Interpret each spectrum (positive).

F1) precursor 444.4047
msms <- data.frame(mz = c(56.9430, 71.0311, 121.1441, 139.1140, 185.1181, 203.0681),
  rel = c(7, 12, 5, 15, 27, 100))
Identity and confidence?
Ion formula probably C26H54NO4+. Some main peaks are unassigned, so the spectrum may be mixed. It comes off at 38.9 min.

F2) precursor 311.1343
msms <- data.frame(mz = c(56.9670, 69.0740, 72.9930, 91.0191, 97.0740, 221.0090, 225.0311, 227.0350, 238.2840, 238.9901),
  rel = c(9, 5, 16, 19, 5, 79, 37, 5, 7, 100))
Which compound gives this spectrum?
Likely siloxane background ion. This scan alone may not settle the call. It comes off at 38.9 min.

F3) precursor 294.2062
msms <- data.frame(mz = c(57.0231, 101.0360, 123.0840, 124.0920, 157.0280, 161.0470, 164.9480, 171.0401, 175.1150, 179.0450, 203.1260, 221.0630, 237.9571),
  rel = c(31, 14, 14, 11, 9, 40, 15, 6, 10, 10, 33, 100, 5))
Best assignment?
Composition C17H28NO3+; not identified further. This scan alone may not settle the call. Some main peaks are unassigned, so the spectrum may be mixed. It comes off at 38.9 min.

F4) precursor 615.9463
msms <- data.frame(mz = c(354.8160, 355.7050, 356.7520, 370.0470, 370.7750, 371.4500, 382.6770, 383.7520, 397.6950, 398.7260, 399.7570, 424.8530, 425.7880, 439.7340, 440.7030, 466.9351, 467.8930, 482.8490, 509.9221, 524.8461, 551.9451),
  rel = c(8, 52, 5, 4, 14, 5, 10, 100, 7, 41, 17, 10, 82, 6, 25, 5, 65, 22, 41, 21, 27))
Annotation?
Likely inorganic or metal-containing ion. It comes off at 38.9 min.

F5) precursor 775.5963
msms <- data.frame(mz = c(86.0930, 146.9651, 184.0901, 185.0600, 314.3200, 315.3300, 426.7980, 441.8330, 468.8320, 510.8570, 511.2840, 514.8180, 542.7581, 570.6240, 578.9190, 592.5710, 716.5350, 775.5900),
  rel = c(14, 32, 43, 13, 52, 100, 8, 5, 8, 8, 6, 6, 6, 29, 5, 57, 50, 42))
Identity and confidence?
Ion formula probably C42H84N2O8P+. It comes off at 38.9 min.

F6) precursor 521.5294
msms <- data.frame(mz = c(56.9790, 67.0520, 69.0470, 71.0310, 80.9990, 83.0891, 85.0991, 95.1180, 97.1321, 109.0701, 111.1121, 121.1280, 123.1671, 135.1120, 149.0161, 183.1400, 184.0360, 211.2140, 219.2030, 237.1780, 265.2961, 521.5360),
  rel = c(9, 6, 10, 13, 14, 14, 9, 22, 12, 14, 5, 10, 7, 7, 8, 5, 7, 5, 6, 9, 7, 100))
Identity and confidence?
No confident match or formula. It comes off at 38.9 min.

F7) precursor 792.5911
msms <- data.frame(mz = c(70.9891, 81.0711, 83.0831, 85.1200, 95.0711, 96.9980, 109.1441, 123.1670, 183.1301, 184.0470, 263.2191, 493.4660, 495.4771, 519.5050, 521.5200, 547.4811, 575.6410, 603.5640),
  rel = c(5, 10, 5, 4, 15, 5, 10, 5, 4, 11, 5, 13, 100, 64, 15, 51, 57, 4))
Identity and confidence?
Ion formula probably C46H83NO7P+. It comes off at 38.9 min.
Peak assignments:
  495.4771 = C32H63O3+

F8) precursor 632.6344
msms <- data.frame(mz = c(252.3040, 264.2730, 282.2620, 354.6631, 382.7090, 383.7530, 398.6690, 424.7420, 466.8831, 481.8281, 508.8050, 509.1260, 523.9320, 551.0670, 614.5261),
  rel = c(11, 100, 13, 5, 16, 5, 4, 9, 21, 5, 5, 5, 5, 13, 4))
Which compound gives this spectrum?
Ion formula probably C42H82NO2+. Some main peaks are unassigned, so the spectrum may be mixed. It comes off at 38.9 min.

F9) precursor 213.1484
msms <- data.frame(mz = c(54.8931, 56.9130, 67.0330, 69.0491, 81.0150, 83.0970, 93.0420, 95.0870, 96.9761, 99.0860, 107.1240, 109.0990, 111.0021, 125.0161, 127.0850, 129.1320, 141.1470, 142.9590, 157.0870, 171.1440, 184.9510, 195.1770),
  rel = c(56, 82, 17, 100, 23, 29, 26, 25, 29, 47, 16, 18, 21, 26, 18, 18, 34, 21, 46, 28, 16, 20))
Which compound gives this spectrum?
Ion formula probably C12H21O3+. Some main peaks are unassigned, so the spectrum may be mixed. It comes off at 38.9 min.

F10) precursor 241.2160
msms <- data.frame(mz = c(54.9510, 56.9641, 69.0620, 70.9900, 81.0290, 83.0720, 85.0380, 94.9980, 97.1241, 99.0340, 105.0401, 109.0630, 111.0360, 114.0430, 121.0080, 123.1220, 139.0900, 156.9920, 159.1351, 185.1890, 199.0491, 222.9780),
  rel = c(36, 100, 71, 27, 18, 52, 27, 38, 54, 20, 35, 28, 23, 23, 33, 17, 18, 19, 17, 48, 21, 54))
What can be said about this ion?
Ion formula probably C15H29O2+. Some main peaks are unassigned, so the spectrum may be mixed. It comes off at 38.9 min.

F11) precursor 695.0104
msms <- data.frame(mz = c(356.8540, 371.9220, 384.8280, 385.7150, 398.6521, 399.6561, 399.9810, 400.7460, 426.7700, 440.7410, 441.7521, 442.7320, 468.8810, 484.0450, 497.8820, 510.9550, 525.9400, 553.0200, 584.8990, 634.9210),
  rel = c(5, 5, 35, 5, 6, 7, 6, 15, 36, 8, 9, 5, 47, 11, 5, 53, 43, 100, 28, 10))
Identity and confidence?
Likely inorganic or metal-containing ion. It comes off at 38.9 min.

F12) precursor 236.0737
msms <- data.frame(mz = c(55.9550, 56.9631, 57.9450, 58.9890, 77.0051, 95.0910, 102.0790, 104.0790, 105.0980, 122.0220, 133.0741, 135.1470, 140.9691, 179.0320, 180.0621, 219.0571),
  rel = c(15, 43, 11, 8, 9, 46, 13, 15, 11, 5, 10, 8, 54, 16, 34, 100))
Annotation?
Ion formula probably C12H14NO2S+. This scan alone may not settle the call. Some main peaks are unassigned, so the spectrum may be mixed. It comes off at 38.9 min.

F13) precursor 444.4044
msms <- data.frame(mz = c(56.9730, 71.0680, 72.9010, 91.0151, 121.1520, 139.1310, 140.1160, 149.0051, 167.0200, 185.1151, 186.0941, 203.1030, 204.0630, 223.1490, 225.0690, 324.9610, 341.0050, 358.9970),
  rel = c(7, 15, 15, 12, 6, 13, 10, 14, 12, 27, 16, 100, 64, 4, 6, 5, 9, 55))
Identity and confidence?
Ion formula probably C26H54NO4+. Some main peaks are unassigned, so the spectrum may be mixed. It comes off at 38.9 min.

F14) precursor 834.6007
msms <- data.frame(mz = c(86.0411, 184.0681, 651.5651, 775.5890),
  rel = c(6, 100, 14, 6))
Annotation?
Composition C48H85NO8P+; not identified further. Some main peaks are unassigned, so the spectrum may be mixed. It comes off at 38.9 min.

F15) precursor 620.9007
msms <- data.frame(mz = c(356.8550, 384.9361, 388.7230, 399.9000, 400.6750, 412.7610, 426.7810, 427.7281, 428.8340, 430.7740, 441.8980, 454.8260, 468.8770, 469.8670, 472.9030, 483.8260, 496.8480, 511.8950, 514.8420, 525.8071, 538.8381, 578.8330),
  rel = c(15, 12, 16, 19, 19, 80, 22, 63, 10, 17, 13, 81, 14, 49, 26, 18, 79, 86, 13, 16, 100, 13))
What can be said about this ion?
Likely inorganic or metal-containing ion. It comes off at 38.9 min.

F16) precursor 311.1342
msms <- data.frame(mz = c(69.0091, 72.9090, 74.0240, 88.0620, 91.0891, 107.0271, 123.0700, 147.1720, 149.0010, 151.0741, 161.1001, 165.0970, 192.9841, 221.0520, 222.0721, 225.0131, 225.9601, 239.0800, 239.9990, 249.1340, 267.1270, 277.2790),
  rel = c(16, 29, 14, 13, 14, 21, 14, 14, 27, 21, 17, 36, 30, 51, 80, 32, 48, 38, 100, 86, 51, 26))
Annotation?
Likely siloxane background ion. This scan alone may not settle the call. It comes off at 39.0 min.

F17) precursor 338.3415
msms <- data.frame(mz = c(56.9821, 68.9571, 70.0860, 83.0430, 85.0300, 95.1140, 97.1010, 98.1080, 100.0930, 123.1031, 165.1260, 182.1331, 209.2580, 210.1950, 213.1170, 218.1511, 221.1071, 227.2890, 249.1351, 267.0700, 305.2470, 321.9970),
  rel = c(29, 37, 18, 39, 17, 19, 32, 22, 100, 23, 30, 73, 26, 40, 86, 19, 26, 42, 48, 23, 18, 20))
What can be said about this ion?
No confident match or formula. It comes off at 39.0 min.

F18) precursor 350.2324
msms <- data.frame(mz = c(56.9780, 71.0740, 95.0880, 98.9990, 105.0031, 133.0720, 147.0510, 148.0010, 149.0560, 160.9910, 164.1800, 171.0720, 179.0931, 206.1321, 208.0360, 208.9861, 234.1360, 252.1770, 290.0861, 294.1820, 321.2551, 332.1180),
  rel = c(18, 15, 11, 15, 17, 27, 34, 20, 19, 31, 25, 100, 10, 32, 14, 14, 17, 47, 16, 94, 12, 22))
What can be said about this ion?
Ion formula probably C20H32NO4+. Some main peaks are unassigned, so the spectrum may be mixed. It comes off at 39.0 min.

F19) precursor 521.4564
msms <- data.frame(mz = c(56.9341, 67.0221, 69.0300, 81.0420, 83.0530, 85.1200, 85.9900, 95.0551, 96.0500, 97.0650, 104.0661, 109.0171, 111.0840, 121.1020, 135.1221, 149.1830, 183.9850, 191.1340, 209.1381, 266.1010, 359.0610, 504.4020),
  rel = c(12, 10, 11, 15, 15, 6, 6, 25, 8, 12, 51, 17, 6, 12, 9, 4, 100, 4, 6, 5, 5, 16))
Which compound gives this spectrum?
Ion formula probably C33H61O4+. Some main peaks are unassigned, so the spectrum may be mixed. It comes off at 39.0 min.

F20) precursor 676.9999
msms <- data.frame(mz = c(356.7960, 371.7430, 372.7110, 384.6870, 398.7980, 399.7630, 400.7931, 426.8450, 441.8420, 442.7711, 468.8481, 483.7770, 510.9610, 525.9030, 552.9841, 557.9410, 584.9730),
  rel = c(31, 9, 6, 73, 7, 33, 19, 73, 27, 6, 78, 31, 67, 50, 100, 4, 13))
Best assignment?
Likely inorganic or metal-containing ion. It comes off at 39.0 min.

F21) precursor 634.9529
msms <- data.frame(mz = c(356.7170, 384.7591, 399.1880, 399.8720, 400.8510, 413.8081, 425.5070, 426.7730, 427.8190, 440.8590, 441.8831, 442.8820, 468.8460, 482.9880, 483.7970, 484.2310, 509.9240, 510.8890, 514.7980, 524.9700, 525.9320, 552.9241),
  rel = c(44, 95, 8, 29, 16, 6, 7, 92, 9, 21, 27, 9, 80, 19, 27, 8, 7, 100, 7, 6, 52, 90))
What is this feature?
Likely inorganic or metal-containing ion. It comes off at 39.0 min.

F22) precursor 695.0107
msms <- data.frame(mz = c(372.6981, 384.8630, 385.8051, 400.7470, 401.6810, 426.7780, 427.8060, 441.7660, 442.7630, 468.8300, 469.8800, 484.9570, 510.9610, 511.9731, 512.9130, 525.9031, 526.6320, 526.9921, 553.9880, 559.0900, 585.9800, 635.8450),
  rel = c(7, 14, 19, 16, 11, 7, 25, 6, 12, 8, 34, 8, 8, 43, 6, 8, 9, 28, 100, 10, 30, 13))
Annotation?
Likely inorganic or metal-containing ion. It comes off at 39.0 min.

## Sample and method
Species: Homo sapiens
Instrument: Orbitrap Eclipse
Run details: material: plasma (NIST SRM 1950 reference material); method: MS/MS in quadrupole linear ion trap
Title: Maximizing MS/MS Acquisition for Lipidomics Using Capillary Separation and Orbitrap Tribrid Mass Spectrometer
